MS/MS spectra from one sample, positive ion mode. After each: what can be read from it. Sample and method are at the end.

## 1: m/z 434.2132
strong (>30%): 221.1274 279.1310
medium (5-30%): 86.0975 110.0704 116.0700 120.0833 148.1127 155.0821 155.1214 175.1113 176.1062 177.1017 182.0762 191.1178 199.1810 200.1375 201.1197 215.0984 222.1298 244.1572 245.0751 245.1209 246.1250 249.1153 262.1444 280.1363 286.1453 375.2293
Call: Fragments with one fitting formula: 148.1127 C10H14N+, 116.0700 C5H10NO2+, 86.0975 C5H12N+. It comes off at 3.1 min.

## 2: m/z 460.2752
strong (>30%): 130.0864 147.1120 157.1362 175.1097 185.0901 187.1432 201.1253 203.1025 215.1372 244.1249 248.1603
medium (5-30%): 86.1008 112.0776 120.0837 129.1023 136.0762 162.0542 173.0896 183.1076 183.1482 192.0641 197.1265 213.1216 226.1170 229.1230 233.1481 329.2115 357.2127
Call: Fragments with one fitting formula: 147.1120 C6H15N2O2+. It comes off at 3.2 min.

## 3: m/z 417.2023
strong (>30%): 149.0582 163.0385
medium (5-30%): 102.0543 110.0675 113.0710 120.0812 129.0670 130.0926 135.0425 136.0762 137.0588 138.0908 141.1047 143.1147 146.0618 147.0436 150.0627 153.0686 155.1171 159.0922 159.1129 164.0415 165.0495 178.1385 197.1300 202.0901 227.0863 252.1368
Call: Fragments with one fitting formula: 120.0812 C8H10N+, 113.0710 C5H9N2O+, 102.0543 C4H8NO2+. It comes off at 3.2 min.

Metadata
Organism: Mus musculus
Instrument: maXis 4G
Material: feces
Treatment: glycocholic acid gavage
Extract: methanol-water (7:3)
Title: Bile acids gavage experiment
Tags: bile acids, mice
